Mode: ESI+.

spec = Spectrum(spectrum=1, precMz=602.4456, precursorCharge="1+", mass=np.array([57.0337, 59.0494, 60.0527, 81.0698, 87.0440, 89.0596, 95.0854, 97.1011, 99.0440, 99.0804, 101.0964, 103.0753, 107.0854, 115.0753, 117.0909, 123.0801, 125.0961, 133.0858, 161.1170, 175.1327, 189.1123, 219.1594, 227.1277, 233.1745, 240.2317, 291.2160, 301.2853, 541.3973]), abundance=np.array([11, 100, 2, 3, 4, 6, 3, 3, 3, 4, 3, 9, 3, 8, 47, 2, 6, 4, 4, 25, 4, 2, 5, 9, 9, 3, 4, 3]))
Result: Ion C29H64NO11+, likely [M+NH4]+ of C29H60O11; structure open. Class: Organooxygen compounds. RT = 313 s.
Possible structures for C29H60O11 [M+NH4]+ (probability): CC(O)COC(C)COC(C)COC(C)COC(C)COC(C)COC(C)COC(C)COC(C)COCCO (in silico) 0.13; CC(CO)OCC(C)OCC(C)OCC(C)OCC(C)OCC(C)OCC(C)OCC(C)OCC(C)OCCO (in silico) 0.09; CCOCC(O)COC(C)COC(C)COC(C)COC(C)COC(C)COC(C)COC(C)COC(C)CO 0.04; none of these 0.74
Peaks: m/z 57.0337 C3H5O+; m/z 59.0494 C3H7O+; m/z 89.0596 C4H9O2+; m/z 103.0753 C5H11O2+; m/z 115.0753 C6H11O2+; m/z 117.0909 C6H13O2+; m/z 125.0961 C8H13O+; m/z 161.1170 C8H17O3+; m/z 175.1327 C9H19O3+; m/z 189.1123 C9H17O4+; m/z 227.1277 C12H19O4+; m/z 233.1745 C12H25O4+; m/z 240.2317 C15H30NO+

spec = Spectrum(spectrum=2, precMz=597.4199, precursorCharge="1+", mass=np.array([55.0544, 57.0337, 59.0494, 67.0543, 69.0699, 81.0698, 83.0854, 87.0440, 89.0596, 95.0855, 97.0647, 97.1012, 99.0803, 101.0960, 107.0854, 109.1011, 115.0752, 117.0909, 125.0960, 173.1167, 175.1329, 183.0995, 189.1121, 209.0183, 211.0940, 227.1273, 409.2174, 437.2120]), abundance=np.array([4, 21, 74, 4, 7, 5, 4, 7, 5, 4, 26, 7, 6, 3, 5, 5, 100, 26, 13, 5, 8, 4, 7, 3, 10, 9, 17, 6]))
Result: Ion C30H61O11+, likely [M+H]+ of C30H60O11; structure open. RT = 345 s.
Possible structures (probability): CC(O)COC(C)COC(C)COC(C)COC(C)COC(C)COC(C)COC(C)COC(C)COCC1CO1 as [M+H]+ (in silico) 0.12; OCCCOCCCOCCCOCCCOCCCOCCCOCCCOCCCOCCCOCC1CO1 as [M+H]+ (in silico) 0.05; CC(O)COC(C)COC(C)COCC(COCC(C)OCC(C)OCC(C)O)OCC(C)OCC(C)OCC(C)O as [M+H-H2O]+ 0.03; COCCOC(C)COC(C)COC(C)COC(C)COC(C)COC(C)COC(C)COC(C)COCC(C)=O as [M+H]+ (in silico) 0.03; none of these 0.77
Peaks: m/z 55.0544 C4H7+; m/z 57.0337 C3H5O+; m/z 59.0494 C3H7O+; m/z 69.0699 C5H9+; m/z 81.0698 C6H9+; m/z 83.0854 C6H11+; m/z 87.0440 C4H7O2+; m/z 89.0596 C4H9O2+; m/z 97.0647 C6H9O+; m/z 97.1012 C7H13+; m/z 99.0803 C6H11O+; m/z 107.0854 C8H11+; m/z 109.1011 C8H13+; m/z 115.0752 C6H11O2+; m/z 117.0909 C6H13O2+; m/z 125.0960 C8H13O+; m/z 173.1167 C9H17O3+; m/z 175.1329 C9H19O3+; m/z 189.1121 C9H17O4+; m/z 227.1273 C12H19O4+

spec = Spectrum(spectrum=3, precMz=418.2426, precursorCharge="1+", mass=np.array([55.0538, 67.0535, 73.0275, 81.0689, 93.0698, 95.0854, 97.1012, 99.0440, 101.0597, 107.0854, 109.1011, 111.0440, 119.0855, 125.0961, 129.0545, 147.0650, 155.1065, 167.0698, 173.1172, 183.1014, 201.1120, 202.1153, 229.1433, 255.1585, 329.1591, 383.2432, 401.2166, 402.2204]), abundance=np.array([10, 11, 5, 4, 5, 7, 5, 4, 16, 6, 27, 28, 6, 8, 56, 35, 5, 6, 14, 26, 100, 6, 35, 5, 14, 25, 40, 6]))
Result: Best ion formula, uncertain: C20H36NO8+. This scan alone may not settle the call. RT = 335 s.
Peaks: m/z 55.0538 C4H7+; m/z 67.0535 C5H7+; m/z 73.0275 C3H5O2+; m/z 81.0689 C6H9+; m/z 93.0698 C7H9+; m/z 95.0854 C7H11+; m/z 97.1012 C7H13+; m/z 99.0440 C5H7O2+; m/z 101.0597 C5H9O2+; m/z 107.0854 C8H11+; m/z 109.1011 C8H13+; m/z 111.0440 C6H7O2+; m/z 119.0855 C9H11+; m/z 125.0961 C8H13O+; m/z 129.0545 C6H9O3+; m/z 147.0650 C6H11O4+; m/z 155.1065 C9H15O2+; m/z 167.0698 C9H11O3+; m/z 173.1172 C9H17O3+; m/z 183.1014 C10H15O3+; m/z 201.1120 C10H17O4+; m/z 229.1433 C12H21O4+; m/z 255.1585 C14H23O4+; m/z 329.1591 C16H25O7+; m/z 401.2166 C20H33O8+

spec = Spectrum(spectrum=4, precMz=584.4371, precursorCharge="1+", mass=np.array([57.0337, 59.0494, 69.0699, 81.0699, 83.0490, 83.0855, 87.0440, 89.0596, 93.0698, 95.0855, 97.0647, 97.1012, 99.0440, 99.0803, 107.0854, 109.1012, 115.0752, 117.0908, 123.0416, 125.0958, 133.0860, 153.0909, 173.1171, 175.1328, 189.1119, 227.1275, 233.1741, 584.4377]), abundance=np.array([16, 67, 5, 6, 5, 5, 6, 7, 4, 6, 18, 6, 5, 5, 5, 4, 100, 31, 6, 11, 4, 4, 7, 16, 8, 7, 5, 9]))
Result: Best ion formula, uncertain: C29H62NO10+. The call may need more than this one scan. RT = 322 s.
Peaks: m/z 57.0337 C3H5O+; m/z 59.0494 C3H7O+; m/z 69.0699 C5H9+; m/z 81.0699 C6H9+; m/z 83.0490 C5H7O+; m/z 83.0855 C6H11+; m/z 87.0440 C4H7O2+; m/z 89.0596 C4H9O2+; m/z 93.0698 C7H9+; m/z 95.0855 C7H11+; m/z 97.0647 C6H9O+; m/z 97.1012 C7H13+; m/z 99.0440 C5H7O2+; m/z 99.0803 C6H11O+; m/z 107.0854 C8H11+; m/z 109.1012 C8H13+; m/z 115.0752 C6H11O2+; m/z 117.0908 C6H13O2+; m/z 125.0958 C8H13O+; m/z 173.1171 C9H17O3+; m/z 175.1328 C9H19O3+; m/z 189.1119 C9H17O4+; m/z 227.1275 C12H19O4+; m/z 233.1741 C12H25O4+; m/z 584.4377 precursor

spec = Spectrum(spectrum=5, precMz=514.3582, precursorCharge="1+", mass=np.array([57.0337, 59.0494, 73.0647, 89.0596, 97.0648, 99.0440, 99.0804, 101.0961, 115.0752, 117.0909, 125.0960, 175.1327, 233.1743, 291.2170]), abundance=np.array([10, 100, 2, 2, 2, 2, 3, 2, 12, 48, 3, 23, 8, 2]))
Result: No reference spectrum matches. Candidate ion formulas, none certain: C24H52NO10+ (score 0.58, explains 98%). If right, neutral C24H48O10, [M+NH4]+. If C24H52NO10+: fragments: 233.1743 C12H25O4+, 175.1327 C9H19O3+, 117.0909 C6H13O2+, 115.0752 C6H11O2+, 59.0494 C3H7O+, 57.0337 C3H5O+. RT = 323 s

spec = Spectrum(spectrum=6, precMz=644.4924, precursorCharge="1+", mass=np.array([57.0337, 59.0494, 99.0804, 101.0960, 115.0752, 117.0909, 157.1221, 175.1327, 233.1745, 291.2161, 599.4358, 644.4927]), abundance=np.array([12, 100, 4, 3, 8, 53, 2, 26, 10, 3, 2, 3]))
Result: [M+NH4]+ of C32H66O11; best candidate, uncertain: CCOC(C)COC(C)COC(C)COC(C)COC(C)COC(C)COC(C)COC(C)COC(C)COC(C)CO. Class: Organooxygen compounds. RT = 332 s.
Possible structures for C32H66O11 [M+NH4]+ (probability): CCOC(C)COC(C)COC(C)COC(C)COC(C)COC(C)COC(C)COC(C)COC(C)COC(C)CO 0.61; none of these 0.39
Peaks: m/z 57.0337 C3H5O+; m/z 59.0494 C3H7O+; m/z 99.0804 C6H11O+; m/z 115.0752 C6H11O2+; m/z 117.0909 C6H13O2+; m/z 175.1327 C9H19O3+; m/z 233.1745 C12H25O4+; m/z 644.4927 precursor

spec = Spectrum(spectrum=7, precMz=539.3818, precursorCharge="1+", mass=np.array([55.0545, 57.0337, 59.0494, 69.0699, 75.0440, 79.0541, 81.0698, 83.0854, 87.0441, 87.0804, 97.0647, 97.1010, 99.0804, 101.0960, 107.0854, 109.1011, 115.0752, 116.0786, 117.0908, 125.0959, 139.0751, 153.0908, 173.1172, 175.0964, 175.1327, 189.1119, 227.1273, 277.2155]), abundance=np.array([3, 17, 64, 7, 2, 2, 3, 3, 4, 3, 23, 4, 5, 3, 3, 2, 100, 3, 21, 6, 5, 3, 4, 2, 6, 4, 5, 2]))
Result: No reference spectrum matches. No formula scored well. Fragments with one fitting formula: 125.0959 C8H13O+, 117.0908 C6H13O2+, 115.0752 C6H11O2+, 97.0647 C6H9O+, 69.0699 C5H9+, 59.0494 C3H7O+, 57.0337 C3H5O+. RT = 323 s

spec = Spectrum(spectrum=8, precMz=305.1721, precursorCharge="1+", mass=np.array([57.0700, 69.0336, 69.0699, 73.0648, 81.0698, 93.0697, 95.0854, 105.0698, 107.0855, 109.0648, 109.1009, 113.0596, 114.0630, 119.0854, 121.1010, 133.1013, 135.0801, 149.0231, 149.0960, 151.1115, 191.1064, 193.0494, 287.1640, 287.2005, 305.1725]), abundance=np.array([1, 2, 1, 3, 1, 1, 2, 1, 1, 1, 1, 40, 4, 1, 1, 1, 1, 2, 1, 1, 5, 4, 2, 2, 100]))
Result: Best ion formula, uncertain: C16H26NaO4+. RT = 327 s.
Peaks: m/z 69.0336 C4H5O+; m/z 73.0648 C4H9O+; m/z 95.0854 C7H11+; m/z 113.0596 C6H9O2+; m/z 191.1064 C12H15O2+; m/z 305.1725 precursor

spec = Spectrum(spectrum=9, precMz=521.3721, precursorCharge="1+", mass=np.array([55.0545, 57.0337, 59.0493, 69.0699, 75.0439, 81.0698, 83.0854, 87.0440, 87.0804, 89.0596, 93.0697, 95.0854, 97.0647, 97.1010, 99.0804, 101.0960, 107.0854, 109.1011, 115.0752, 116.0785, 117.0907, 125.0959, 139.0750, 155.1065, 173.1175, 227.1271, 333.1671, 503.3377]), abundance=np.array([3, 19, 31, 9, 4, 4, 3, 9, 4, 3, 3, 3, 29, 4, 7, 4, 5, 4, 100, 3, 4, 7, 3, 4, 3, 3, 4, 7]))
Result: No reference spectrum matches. No formula scored well. Fragments with one fitting formula: 125.0959 C8H13O+, 115.0752 C6H11O2+, 99.0804 C6H11O+, 97.0647 C6H9O+, 87.0440 C4H7O2+, 69.0699 C5H9+, 59.0493 C3H7O+, 57.0337 C3H5O+. RT = 323 s

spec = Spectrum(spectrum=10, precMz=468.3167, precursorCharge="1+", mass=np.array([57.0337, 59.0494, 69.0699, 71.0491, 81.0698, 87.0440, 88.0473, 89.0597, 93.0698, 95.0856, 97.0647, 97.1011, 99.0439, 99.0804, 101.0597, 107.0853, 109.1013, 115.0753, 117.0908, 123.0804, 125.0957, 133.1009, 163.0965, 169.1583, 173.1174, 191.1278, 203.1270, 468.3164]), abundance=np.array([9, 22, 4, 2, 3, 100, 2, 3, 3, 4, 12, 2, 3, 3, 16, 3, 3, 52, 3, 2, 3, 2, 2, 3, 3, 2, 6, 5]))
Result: Ion C22H46NO9+, likely [M+NH4]+ of C22H42O9; structure open. RT = 323 s.
Peaks: m/z 57.0337 C3H5O+; m/z 59.0494 C3H7O+; m/z 87.0440 C4H7O2+; m/z 97.0647 C6H9O+; m/z 101.0597 C5H9O2+; m/z 115.0753 C6H11O2+; m/z 203.1270 C10H19O4+; m/z 468.3164 precursor

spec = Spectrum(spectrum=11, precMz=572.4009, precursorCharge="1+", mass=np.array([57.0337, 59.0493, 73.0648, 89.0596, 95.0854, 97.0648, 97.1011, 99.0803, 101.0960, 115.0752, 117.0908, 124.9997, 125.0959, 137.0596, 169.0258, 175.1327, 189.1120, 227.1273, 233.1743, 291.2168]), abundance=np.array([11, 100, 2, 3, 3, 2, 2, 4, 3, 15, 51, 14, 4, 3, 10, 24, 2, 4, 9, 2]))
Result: Best ion formula, uncertain: C27H58NO11+. RT = 346 s.
Peaks: m/z 57.0337 C3H5O+; m/z 59.0493 C3H7O+; m/z 99.0803 C6H11O+; m/z 115.0752 C6H11O2+; m/z 117.0908 C6H13O2+; m/z 175.1327 C9H19O3+; m/z 233.1743 C12H25O4+

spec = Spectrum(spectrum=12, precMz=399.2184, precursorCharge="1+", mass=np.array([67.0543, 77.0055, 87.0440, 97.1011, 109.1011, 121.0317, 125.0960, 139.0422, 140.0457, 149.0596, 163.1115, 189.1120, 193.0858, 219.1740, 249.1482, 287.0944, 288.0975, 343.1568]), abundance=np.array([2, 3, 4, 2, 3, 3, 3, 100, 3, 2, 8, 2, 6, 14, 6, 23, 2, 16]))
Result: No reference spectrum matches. Candidate ion formulas, none certain: C21H35O5S+ (score 0.19, explains 91%). Mass differences fit C4H8 to 343.1568. Fragments with one fitting formula: 163.1115 C11H15O+. RT = 334 s

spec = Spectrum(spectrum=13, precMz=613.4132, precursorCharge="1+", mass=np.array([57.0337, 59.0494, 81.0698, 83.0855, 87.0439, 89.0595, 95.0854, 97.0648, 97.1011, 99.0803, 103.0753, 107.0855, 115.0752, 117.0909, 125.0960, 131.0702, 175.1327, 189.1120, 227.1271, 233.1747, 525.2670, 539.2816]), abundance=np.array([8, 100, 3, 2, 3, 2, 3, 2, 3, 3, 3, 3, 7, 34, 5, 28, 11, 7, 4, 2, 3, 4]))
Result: Ion C30H61O12+, likely [M+H]+ of C30H60O12; structure open. RT = 330 s.
Possible structures for C30H60O12 [M+H]+ (probability): CC(O)COC(C)COC(C)COC(C)COC(C)COC(C)COC(C)COC(C)COC(C)COCCC(=O)O 0.16; CC(O)COC(C)COC(C)COC(C)COC(C)COC(C)COC(C)COC(C)COC(C)COC(C)C(=O)O (in silico) 0.08; none of these 0.76
Peaks: m/z 57.0337 C3H5O+; m/z 59.0494 C3H7O+; m/z 115.0752 C6H11O2+; m/z 117.0909 C6H13O2+; m/z 125.0960 C8H13O+; m/z 131.0702 C6H11O3+; m/z 175.1327 C9H19O3+; m/z 189.1120 C9H17O4+; m/z 227.1271 C12H19O4+

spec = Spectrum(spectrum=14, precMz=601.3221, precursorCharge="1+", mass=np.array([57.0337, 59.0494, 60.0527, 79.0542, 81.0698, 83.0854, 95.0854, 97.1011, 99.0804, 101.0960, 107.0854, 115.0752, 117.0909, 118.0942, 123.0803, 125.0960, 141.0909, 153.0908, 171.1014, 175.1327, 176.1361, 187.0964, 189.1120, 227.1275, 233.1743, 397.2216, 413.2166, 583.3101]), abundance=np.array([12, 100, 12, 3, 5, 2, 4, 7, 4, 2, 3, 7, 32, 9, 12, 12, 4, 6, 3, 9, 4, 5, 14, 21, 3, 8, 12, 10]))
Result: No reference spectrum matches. Candidate ion formulas, none certain: C30H49O12+ (score 0.72, explains 91%); C31H45N4O8+ (score 0.11, explains 91%). If right, neutral C30H48O12, [M+H]+. If C30H49O12+: fragments: 583.3101 C30H47O11+, 413.2166 C21H33O8+, 397.2216 C21H33O7+, 227.1275 C12H19O4+, 189.1120 C9H17O4+, 187.0964 C9H15O4+, 175.1327 C9H19O3+, 153.0908 C9H13O2+, 125.0960 C8H13O+, 123.0803 C8H11O+, 117.0909 C6H13O2+, 115.0752 C6H11O2+, 99.0804 C6H11O+, 97.1011 C7H13+, 95.0854 C7H11+, 81.0698 C6H9+, 59.0494 C3H7O+, 57.0337 C3H5O+. RT = 339 s

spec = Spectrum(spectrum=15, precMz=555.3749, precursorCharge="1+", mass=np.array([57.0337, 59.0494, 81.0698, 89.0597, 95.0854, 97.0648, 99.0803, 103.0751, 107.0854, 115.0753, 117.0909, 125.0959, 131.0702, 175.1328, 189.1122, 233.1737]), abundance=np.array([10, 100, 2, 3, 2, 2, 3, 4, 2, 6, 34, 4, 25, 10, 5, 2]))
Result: Best ion formula, uncertain: C27H55O11+. This scan alone may not settle the call. RT = 312 s.
Peaks: m/z 57.0337 C3H5O+; m/z 59.0494 C3H7O+; m/z 115.0753 C6H11O2+; m/z 117.0909 C6H13O2+; m/z 125.0959 C8H13O+; m/z 131.0702 C6H11O3+; m/z 175.1328 C9H19O3+; m/z 189.1122 C9H17O4+

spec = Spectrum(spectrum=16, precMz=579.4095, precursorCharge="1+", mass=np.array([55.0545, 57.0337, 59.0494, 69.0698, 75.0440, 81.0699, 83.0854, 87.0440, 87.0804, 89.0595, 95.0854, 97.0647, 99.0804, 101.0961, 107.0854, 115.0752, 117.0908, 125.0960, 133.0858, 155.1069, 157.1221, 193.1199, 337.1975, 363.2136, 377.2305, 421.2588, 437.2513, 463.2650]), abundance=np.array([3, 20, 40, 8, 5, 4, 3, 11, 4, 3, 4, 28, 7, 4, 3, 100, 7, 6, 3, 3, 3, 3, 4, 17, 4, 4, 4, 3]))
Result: Best ion formula, uncertain: C30H59O10+. This ion alone may not settle the call. RT = 343 s.
Peaks: m/z 57.0337 C3H5O+; m/z 59.0494 C3H7O+; m/z 69.0698 C5H9+; m/z 75.0440 C3H7O2+; m/z 81.0699 C6H9+; m/z 87.0440 C4H7O2+; m/z 97.0647 C6H9O+; m/z 99.0804 C6H11O+; m/z 101.0961 C6H13O+; m/z 115.0752 C6H11O2+; m/z 117.0908 C6H13O2+; m/z 125.0960 C8H13O+

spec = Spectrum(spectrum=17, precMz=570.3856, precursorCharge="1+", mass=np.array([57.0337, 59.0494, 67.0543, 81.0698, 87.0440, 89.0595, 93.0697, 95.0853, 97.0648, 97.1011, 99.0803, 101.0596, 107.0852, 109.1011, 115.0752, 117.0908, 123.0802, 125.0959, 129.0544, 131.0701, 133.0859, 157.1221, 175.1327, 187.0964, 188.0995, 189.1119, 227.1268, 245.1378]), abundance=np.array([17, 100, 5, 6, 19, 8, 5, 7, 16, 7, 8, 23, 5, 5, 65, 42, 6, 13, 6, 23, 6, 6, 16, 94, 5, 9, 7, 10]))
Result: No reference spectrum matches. No formula scored well. Fragments with one fitting formula: 157.1221 C9H17O2+, 133.0859 C6H13O3+, 131.0701 C6H11O3+, 129.0544 C6H9O3+, 125.0959 C8H13O+, 123.0802 C8H11O+, 117.0908 C6H13O2+, 115.0752 C6H11O2+, 109.1011 C8H13+, 107.0852 C8H11+, 101.0596 C5H9O2+, 99.0803 C6H11O+, 97.1011 C7H13+, 97.0648 C6H9O+, 95.0853 C7H11+, 89.0595 C4H9O2+, 87.0440 C4H7O2+, 81.0698 C6H9+, 59.0494 C3H7O+, 57.0337 C3H5O+. RT = 322 s

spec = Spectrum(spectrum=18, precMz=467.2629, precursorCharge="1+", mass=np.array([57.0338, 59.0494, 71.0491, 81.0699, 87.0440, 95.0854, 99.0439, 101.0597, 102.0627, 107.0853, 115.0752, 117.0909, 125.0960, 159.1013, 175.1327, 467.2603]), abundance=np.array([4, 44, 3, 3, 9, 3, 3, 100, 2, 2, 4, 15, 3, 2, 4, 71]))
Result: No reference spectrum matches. Candidate ion formulas, none certain: C25H39O8+ (score 0.75, explains 94%). If C25H39O8+: main product ions: 117.0909 C6H13O2+, 101.0597 C5H9O2+, 87.0440 C4H7O2+, 59.0494 C3H7O+, 57.0338 C3H5O+. RT = 318 s

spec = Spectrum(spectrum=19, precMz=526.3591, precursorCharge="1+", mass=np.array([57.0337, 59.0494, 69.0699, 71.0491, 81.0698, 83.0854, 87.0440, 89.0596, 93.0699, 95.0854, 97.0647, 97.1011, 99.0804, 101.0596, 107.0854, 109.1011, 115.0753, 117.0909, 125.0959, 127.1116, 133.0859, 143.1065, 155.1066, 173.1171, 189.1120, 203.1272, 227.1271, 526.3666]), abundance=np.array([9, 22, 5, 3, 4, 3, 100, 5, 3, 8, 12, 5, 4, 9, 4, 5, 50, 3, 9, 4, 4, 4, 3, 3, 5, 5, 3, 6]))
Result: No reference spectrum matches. No formula scored well. Fragments with one fitting formula: 125.0959 C8H13O+, 115.0753 C6H11O2+, 109.1011 C8H13+, 101.0596 C5H9O2+, 97.0647 C6H9O+, 95.0854 C7H11+, 89.0596 C4H9O2+, 87.0440 C4H7O2+, 69.0699 C5H9+, 59.0494 C3H7O+, 57.0337 C3H5O+. RT = 346 s

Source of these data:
Source given for the study: built environment
MS platform: Q Exactive
Material: linoleum surface swab
Surface location: floor_addIfOfficeOrLab
Setting: office building
Method: C18 positive ESI Q Exactive Plus
Extract: 50% ethanol
Title: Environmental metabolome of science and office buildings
